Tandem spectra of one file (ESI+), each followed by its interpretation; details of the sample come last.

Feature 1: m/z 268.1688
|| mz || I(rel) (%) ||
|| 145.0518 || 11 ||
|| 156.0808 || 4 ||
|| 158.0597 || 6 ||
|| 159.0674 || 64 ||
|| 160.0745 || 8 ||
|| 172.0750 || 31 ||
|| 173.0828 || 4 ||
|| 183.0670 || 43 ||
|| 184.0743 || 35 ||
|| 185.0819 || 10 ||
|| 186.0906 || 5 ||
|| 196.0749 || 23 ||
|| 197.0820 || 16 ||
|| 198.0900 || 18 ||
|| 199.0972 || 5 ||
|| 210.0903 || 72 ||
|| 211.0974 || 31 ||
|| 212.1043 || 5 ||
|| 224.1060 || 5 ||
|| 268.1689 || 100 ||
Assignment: Tentative formulas, best first: C18H22NO+, score 0.90. Top candidate: [M+H]+ of C18H21NO. Under C18H22NO+: peaks explained: 224.1060 C15H14NO+, 210.0903 C14H12NO+, 196.0749 C13H10NO+, 186.0906 C12H12NO+, 172.0750 C11H10NO+, 160.0745 C10H10NO+, 158.0597 C10H8NO+, 156.0808 C11H10N+. Retention time: 346 s.

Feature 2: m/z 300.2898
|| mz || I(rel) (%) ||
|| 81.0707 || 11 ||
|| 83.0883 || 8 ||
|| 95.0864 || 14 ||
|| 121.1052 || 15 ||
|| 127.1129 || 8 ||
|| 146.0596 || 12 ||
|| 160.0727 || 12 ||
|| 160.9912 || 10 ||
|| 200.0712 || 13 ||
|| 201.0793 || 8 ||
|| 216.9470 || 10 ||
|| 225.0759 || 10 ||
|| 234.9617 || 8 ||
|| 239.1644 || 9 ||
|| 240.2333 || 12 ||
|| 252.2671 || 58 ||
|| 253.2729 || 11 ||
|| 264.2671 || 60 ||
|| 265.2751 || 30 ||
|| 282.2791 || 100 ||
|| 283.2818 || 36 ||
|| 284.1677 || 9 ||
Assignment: A weak lead: SPB 18:1;O2, C18H37NO2, [M+H]+. Retention time: 347 s.
Fragment ions: 81.0707: C6H9+; 95.0864: C7H11+; 252.2671: C17H34N+ (CH4O2 lost); 264.2671: C18H34N+ (2 H2O lost); 282.2791: C18H36NO+ (H2O lost)

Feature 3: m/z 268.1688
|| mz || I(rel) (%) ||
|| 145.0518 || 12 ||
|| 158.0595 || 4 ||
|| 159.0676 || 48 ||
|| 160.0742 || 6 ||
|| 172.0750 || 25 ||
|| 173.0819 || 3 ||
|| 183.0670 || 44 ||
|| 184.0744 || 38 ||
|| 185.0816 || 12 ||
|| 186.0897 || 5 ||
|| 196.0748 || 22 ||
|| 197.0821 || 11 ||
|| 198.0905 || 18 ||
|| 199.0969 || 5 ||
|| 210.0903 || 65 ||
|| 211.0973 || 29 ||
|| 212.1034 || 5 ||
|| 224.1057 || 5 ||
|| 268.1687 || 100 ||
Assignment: Tentative formulas, best first: C18H22NO+, score 0.93. Top candidate: [M+H]+ of C18H21NO. Under C18H22NO+: peaks explained: 224.1057 C15H14NO+, 210.0903 C14H12NO+, 198.0905 C13H12NO+, 196.0748 C13H10NO+, 172.0750 C11H10NO+, 158.0595 C10H8NO+. Retention time: 347 s.

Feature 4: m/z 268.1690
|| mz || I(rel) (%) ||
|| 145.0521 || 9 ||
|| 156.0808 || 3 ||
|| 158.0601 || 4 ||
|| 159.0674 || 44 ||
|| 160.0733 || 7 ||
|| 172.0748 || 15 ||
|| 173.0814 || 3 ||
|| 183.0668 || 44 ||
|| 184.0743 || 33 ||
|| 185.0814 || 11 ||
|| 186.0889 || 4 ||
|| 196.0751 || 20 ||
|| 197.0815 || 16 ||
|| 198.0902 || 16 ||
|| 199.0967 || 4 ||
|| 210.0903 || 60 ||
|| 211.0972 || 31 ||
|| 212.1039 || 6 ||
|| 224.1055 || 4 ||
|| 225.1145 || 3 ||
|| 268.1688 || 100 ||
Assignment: Tentative formulas, best first: C18H22NO+, score 0.90. Top candidate: [M+H]+ of C18H21NO. Under C18H22NO+: fragments: 224.1055 C15H14NO+, 210.0903 C14H12NO+, 198.0902 C13H12NO+, 196.0751 C13H10NO+, 172.0748 C11H10NO+, 158.0601 C10H8NO+, 156.0808 C11H10N+. Retention time: 349 s.

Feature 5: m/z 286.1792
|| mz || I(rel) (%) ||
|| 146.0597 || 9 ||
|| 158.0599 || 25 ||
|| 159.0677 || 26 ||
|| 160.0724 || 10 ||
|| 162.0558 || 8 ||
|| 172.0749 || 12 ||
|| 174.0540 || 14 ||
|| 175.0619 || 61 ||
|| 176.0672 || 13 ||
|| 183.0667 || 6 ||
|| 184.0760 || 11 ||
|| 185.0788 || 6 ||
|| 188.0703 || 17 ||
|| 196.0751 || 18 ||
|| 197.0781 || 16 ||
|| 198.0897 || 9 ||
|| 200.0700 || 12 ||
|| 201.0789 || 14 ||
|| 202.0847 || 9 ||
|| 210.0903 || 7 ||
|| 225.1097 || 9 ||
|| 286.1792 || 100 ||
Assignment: Tentatively 1-hydroxy-2-(non-1-en-1-yl)quinolin-4-one, CCCCCCCC=Cc1cc(=O)c2ccccc2n1O (C18H23NO2, [M+H]+). Likely class: Quinolines and derivatives. Retention time: 349 s.
Structure candidates for C18H23NO2 [M+H]+, most likely first: 1-hydroxy-2-(non-1-en-1-yl)quinolin-4-one, CCCCCCCC=Cc1cc(=O)c2ccccc2n1O, p=0.55; CCCCCC=CCc1c(C)c(O)c2ccccc2[n+]1[O-], p=0.17; none of these, p=0.28
Fragment ions: 146.0597: C9H8NO+; 158.0599: C10H8NO+; 159.0677: C10H9NO+•; 172.0749: C11H10NO+; 174.0540: C10H8NO2+; 175.0619: C10H9NO2+•; 184.0760: C12H10NO+; 188.0703: C11H10NO2+ (C7H14 lost); 200.0700: C12H10NO2+ (C6H14 lost); 201.0789: C12H11NO2+•; 286.1792: precursor

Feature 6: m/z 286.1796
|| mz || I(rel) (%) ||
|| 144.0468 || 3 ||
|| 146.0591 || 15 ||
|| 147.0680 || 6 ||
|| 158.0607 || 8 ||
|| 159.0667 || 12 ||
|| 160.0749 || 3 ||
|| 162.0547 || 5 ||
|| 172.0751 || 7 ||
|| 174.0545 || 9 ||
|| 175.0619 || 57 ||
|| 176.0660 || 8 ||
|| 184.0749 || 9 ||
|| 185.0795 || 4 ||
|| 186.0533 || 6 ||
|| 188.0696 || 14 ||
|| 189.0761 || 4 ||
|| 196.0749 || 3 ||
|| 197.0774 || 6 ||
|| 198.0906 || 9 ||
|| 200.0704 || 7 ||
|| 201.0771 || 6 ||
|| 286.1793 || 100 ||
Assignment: Tentatively 1-hydroxy-2-(non-1-en-1-yl)quinolin-4-one, CCCCCCCC=Cc1cc(=O)c2ccccc2n1O (C18H23NO2, [M+H]+). Likely class: Quinolines and derivatives. Retention time: 352 s.
Structure candidates for C18H23NO2 [M+H]+, most likely first: 1-hydroxy-2-(non-1-en-1-yl)quinolin-4-one, CCCCCCCC=Cc1cc(=O)c2ccccc2n1O, p=0.61; CCCCCC=CCc1c(C)c(O)c2ccccc2[n+]1[O-], p=0.13; none of these, p=0.26
Fragment ions: 146.0591: C9H8NO+; 158.0607: C10H8NO+; 159.0667: C10H9NO+•; 160.0749: C10H10NO+; 162.0547: C9H8NO2+; 172.0751: C11H10NO+; 174.0545: C10H8NO2+; 175.0619: C10H9NO2+•; 184.0749: C12H10NO+; 188.0696: C11H10NO2+ (C7H14 lost); 198.0906: C13H12NO+ (C5H12O lost); 200.0704: C12H10NO2+ (C6H14 lost); 201.0771: C12H11NO2+•; 286.1793: precursor

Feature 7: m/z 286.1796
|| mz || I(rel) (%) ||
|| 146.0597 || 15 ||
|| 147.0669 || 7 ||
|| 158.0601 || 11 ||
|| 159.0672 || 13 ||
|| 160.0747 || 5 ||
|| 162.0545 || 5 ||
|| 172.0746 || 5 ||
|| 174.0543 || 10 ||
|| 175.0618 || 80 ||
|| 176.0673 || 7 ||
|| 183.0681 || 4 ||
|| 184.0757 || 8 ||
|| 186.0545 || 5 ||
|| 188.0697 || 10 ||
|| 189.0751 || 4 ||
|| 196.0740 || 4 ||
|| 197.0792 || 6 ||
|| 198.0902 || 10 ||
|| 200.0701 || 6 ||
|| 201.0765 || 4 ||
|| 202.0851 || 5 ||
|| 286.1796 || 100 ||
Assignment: Tentatively 1-hydroxy-2-(non-1-en-1-yl)quinolin-4-one, CCCCCCCC=Cc1cc(=O)c2ccccc2n1O (C18H23NO2, [M+H]+). Retention time: 354 s.
Structure candidates for C18H23NO2 [M+H]+, most likely first: 1-hydroxy-2-(non-1-en-1-yl)quinolin-4-one, CCCCCCCC=Cc1cc(=O)c2ccccc2n1O, p=0.61; CCCCCC=CCc1c(C)c(O)c2ccccc2[n+]1[O-], p=0.13; none of these, p=0.26
Fragment ions: 146.0597: C9H8NO+; 158.0601: C10H8NO+; 159.0672: C10H9NO+•; 160.0747: C10H10NO+; 162.0545: C9H8NO2+; 172.0746: C11H10NO+; 174.0543: C10H8NO2+; 175.0618: C10H9NO2+•; 184.0757: C12H10NO+; 186.0545: C11H8NO2+; 188.0697: C11H10NO2+ (C7H14 lost); 198.0902: C13H12NO+ (C5H12O lost); 200.0701: C12H10NO2+ (C6H14 lost); 202.0851: C12H12NO2+ (C6H12 lost); 286.1796: precursor

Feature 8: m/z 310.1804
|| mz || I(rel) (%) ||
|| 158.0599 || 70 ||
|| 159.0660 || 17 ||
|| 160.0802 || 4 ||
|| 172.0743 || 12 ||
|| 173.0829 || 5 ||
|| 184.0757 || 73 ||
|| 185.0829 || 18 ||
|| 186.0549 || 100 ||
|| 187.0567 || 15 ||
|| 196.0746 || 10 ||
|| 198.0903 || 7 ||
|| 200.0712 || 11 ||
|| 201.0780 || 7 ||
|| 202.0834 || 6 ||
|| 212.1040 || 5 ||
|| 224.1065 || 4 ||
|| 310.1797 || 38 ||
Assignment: Tentative formulas, best first: C20H24NO2+, score 0.72. Under C20H24NO2+: peaks explained: 224.1065 C15H14NO+, 200.0712 C12H10NO2+, 198.0903 C13H12NO+, 196.0746 C13H10NO+, 186.0549 C11H8NO2+, 184.0757 C12H10NO+, 158.0599 C10H8NO+. Retention time: 356 s.

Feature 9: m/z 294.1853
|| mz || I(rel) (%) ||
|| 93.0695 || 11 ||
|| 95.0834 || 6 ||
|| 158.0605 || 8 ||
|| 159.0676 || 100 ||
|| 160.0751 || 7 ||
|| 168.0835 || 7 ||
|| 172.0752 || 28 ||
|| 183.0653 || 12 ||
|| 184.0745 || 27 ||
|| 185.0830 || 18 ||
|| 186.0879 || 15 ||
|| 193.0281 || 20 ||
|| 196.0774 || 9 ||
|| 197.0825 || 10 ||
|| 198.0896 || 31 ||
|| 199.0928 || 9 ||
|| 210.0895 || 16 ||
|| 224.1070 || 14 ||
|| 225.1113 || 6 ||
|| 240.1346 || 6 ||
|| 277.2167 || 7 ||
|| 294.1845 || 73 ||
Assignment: Best ion formula, uncertain: C20H24NO+. This scan alone may not settle the call. Retention time: 358 s.
Fragment ions: 93.0695: C7H9+; 158.0605: C10H8NO+; 159.0676: C10H9NO+•; 160.0751: C10H10NO+; 172.0752: C11H10NO+; 184.0745: C12H10NO+; 185.0830: C12H11NO+•; 197.0825: C13H11NO+•; 224.1070: C15H14NO+ (C5H10 lost); 294.1845: precursor

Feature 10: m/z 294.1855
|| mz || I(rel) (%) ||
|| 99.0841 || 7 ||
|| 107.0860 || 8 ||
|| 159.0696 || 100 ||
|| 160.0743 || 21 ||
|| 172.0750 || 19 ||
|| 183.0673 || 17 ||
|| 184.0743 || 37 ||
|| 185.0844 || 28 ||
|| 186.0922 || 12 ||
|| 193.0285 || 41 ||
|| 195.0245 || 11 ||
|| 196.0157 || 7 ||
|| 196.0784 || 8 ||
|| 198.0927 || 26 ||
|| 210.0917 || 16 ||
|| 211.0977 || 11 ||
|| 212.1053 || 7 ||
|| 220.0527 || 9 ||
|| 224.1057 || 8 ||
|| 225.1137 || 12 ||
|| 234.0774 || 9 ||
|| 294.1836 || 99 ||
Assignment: Small ions: 107.0860 C8H11+. Retention time: 359 s.

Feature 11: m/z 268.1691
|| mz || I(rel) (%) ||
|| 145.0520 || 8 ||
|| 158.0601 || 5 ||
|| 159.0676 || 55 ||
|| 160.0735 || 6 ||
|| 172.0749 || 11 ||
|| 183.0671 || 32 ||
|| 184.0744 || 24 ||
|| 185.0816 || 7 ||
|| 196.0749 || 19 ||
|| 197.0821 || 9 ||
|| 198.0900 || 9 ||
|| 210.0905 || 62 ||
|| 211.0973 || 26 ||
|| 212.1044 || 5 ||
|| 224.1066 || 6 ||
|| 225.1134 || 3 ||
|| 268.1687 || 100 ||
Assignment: Tentative formulas, best first: C18H22NO+, score 0.83. Top candidate: [M+H]+ of C18H21NO. Under C18H22NO+: main product ions: 224.1066 C15H14NO+, 210.0905 C14H12NO+, 196.0749 C13H10NO+, 172.0749 C11H10NO+, 158.0601 C10H8NO+. Retention time: 360 s.

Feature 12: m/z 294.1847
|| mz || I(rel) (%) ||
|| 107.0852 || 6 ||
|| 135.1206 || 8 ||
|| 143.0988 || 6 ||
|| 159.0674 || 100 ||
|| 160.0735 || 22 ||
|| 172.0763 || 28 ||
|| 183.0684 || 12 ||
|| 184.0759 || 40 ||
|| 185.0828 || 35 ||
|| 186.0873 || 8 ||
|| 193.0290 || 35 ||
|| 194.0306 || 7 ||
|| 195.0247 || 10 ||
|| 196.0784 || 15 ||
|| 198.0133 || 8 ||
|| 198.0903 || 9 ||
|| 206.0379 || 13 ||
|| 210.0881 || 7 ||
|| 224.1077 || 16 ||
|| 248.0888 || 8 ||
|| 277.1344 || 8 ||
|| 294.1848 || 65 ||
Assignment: Tentative formulas, best first: C20H24NO+, score 0.93. Top candidate: [M+H]+ of C20H23NO. Under C20H24NO+: peaks explained: 224.1077 C15H14NO+, 198.0903 C13H12NO+, 184.0759 C12H10NO+, 172.0763 C11H10NO+, 107.0852 C8H11+. Retention time: 361 s.

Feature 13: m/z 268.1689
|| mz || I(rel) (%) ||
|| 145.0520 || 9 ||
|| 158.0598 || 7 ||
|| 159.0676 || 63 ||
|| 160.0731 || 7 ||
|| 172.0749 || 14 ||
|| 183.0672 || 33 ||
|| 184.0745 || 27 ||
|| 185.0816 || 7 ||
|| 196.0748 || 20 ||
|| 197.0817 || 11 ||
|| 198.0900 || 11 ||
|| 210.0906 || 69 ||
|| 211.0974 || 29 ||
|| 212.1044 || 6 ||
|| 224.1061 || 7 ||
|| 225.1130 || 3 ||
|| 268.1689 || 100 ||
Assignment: Tentative formulas, best first: C18H22NO+, score 0.92. Top candidate: [M+H]+ of C18H21NO. Under C18H22NO+: main product ions: 224.1061 C15H14NO+, 210.0906 C14H12NO+, 198.0900 C13H12NO+, 196.0748 C13H10NO+, 184.0745 C12H10NO+, 172.0749 C11H10NO+, 158.0598 C10H8NO+. Retention time: 362 s.

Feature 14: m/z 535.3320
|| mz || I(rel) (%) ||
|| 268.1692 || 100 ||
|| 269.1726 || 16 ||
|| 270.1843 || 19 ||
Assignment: Best ion formula, uncertain: C36H43N2O2+. Another ion of the same compound would help confirm this. Retention time: 362 s.
Fragment ions: 268.1692: C18H22NO+; 270.1843: C18H24NO+

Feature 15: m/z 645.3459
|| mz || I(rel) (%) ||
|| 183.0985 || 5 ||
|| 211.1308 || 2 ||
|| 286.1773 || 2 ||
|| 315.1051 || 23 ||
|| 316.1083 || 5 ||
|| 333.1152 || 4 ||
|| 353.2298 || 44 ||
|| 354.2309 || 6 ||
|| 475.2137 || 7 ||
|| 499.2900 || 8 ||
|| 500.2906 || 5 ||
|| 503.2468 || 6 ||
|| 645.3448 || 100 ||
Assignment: C30H54NaO13+; most likely C30H54O13 as [M+Na]+. No structure assigned. Retention time: 366 s.
Structure candidates for C30H54O13 [M+Na]+, most likely first: CCCCCCCC(CC(=O)O)OC(=O)CC(CCCCC)OC1OC(C)C(O)C(O)C1OC1OC(C)C(O)C(O)C1O, p=0.39; CCCCCCCC(CC(=O)OC(CCCCC)CC(=O)O)OC1OC(C)C(O)C(O)C1OC1OC(C)C(O)C(O)C1O, p=0.05; none of these, p=0.56
Fragment ions: 183.0985: C8H16NaO3+; 211.1308: C10H20NaO3+; 315.1051: C12H20NaO8+; 333.1152: C12H22NaO9+; 475.2137: C20H36NaO11+; 645.3448: precursor

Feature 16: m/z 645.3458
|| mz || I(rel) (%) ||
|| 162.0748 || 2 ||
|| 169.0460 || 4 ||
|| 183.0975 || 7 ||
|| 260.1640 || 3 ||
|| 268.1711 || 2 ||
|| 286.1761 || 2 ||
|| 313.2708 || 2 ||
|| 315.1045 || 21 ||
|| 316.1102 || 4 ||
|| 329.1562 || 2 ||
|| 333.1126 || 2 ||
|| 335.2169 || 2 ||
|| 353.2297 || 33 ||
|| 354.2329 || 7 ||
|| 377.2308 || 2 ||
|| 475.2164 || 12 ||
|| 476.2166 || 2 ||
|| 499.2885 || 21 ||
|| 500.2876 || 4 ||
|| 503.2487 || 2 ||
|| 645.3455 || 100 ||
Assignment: C30H54NaO13+; most likely C30H54O13 as [M+Na]+. No structure assigned. Retention time: 367 s.
Structure candidates for C30H54O13 [M+Na]+, most likely first: CCCCCCCC(CC(=O)O)OC(=O)CC(CCCCC)OC1OC(C)C(O)C(O)C1OC1OC(C)C(O)C(O)C1O, p=0.39; CCCCCCCC(CC(=O)OC(CCCCC)CC(=O)O)OC1OC(C)C(O)C(O)C1OC1OC(C)C(O)C(O)C1O, p=0.05; none of these, p=0.56
Fragment ions: 169.0460: C6H10NaO4+; 315.1045: C12H20NaO8+; 329.1562: C14H26NaO7+; 333.1126: C21H17O4+; 353.2297: C18H34NaO5+; 377.2308: C20H34NaO5+; 503.2487: C24H39O11+; 645.3455: precursor

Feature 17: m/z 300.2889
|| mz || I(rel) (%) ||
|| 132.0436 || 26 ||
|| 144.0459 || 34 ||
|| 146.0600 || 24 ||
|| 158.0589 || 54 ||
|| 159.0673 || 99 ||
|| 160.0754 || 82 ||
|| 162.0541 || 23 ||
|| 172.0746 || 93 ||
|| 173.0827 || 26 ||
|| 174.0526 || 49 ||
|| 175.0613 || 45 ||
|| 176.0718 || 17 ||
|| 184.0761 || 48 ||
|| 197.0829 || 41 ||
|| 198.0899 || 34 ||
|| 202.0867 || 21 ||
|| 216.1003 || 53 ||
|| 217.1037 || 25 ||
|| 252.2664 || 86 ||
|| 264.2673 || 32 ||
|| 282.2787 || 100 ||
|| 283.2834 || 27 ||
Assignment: Mass differences fit H2O to 282.2787, 2 H2O to 264.2673. Retention time: 367 s.

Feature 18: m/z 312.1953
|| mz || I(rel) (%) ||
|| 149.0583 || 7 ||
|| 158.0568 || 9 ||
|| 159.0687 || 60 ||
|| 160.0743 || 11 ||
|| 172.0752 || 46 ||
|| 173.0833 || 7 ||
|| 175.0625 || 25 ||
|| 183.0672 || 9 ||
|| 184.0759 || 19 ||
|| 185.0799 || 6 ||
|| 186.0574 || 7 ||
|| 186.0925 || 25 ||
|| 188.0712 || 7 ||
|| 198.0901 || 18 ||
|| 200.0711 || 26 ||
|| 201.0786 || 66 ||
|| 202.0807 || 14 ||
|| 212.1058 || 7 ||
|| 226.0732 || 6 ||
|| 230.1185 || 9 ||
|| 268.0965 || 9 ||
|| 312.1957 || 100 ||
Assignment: Best ion formula, uncertain: C20H26NO2+. This scan alone may not settle the call. Retention time: 369 s.
Fragment ions: 172.0752: C11H10NO+; 173.0833: C11H11NO+•; 175.0625: C10H9NO2+•; 183.0672: C12H9NO+•; 184.0759: C12H10NO+; 188.0712: C11H10NO2+; 198.0901: C13H12NO+; 200.0711: C12H10NO2+; 201.0786: C12H11NO2+•; 212.1058: C14H14NO+; 230.1185: C14H16NO2+ (C6H10 lost); 312.1957: precursor

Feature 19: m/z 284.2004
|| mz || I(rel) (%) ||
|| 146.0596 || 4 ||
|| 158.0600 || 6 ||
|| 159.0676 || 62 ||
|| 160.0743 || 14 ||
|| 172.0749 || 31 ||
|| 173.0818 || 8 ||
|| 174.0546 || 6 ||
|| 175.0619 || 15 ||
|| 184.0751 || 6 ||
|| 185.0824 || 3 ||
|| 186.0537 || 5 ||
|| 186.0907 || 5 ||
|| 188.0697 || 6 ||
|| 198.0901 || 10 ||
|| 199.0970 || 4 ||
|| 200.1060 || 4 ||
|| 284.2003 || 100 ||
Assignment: C19H26NO+; most likely C19H25NO as [M+H]+. No structure assigned. Retention time: 372 s.
Structure candidates for C19H25NO [M+H]+, most likely first: CCCCCCCC=CCc1cc(=O)c2ccccc2[nH]1 (in silico), p=0.10; none of these, p=0.90
Fragment ions: 146.0596: C9H8NO+; 158.0600: C10H8NO+; 159.0676: C10H9NO+•; 172.0749: C11H10NO+; 184.0751: C12H10NO+; 186.0907: C12H12NO+ (C7H14 lost); 198.0901: C13H12NO+ (C6H14 lost); 200.1060: C13H14NO+ (C6H12 lost); 284.2003: precursor

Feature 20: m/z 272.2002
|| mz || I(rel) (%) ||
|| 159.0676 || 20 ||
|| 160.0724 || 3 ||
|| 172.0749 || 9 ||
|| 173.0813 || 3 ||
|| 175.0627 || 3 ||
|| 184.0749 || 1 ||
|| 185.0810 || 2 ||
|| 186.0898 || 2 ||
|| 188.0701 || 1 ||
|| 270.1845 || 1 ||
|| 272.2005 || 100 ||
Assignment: Tentatively 2-Nonylquinolin-4(1h)-One, CCCCCCCCCc1cc(=O)c2ccccc2[nH]1 (C18H25NO, [M+H]+). Likely class: Quinolines and derivatives. Retention time: 372 s.
Structure candidates for C18H25NO [M+H]+, most likely first: 2-Nonylquinolin-4(1h)-One, CCCCCCCCCc1cc(=O)c2ccccc2[nH]1, p=0.64; 3-methyl-2-octyl-1H-quinolin-4-one, CCCCCCCCc1[nH]c2ccccc2c(=O)c1C, p=0.04; none of these, p=0.32
Fragment ions: 159.0676: C10H9NO+•; 172.0749: C11H10NO+; 272.2005: precursor

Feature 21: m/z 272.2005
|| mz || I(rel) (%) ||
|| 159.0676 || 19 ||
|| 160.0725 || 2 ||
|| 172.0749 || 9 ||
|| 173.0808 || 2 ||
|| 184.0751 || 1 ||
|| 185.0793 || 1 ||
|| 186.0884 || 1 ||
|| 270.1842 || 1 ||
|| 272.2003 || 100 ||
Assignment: Likely 2-Nonylquinolin-4(1h)-One, CCCCCCCCCc1cc(=O)c2ccccc2[nH]1 or a close isomer (C18H25NO, [M+H]+). Retention time: 373 s.
Structure candidates for C18H25NO [M+H]+, most likely first: 2-Nonylquinolin-4(1h)-One, CCCCCCCCCc1cc(=O)c2ccccc2[nH]1, p=0.32; 3-methyl-2-octyl-1H-quinolin-4-one, CCCCCCCCc1[nH]c2ccccc2c(=O)c1C, p=0.04; none of these, p=0.64
Fragment ions: 159.0676: C10H9NO+•; 172.0749: C11H10NO+; 272.2003: precursor

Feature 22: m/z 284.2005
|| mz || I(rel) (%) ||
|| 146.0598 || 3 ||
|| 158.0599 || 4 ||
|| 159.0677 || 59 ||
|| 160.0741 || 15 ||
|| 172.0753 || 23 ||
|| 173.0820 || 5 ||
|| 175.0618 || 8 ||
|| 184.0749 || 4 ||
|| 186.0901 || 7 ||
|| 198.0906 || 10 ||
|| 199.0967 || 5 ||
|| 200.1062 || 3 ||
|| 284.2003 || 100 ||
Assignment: C19H26NO+; most likely C19H25NO as [M+H]+. No structure assigned. Retention time: 373 s.
Structure candidates for C19H25NO [M+H]+, most likely first: CCCCCCCC=CCc1cc(=O)c2ccccc2[nH]1 (in silico), p=0.10; none of these, p=0.90
Fragment ions: 146.0598: C9H8NO+; 158.0599: C10H8NO+; 159.0677: C10H9NO+•; 172.0753: C11H10NO+; 184.0749: C12H10NO+; 186.0901: C12H12NO+ (C7H14 lost); 198.0906: C13H12NO+ (C6H14 lost); 200.1062: C13H14NO+ (C6H12 lost); 284.2003: precursor

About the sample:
Organism or sample type: Pseudomonas aeruginosa
Acquired on: impact
This injection: porcine gastric mucin % w/v: 0.5; time: 72 h; strain: PAO1; setting: static 24-well plate, 37 C; medium: Romling artificial sputum medium
Title: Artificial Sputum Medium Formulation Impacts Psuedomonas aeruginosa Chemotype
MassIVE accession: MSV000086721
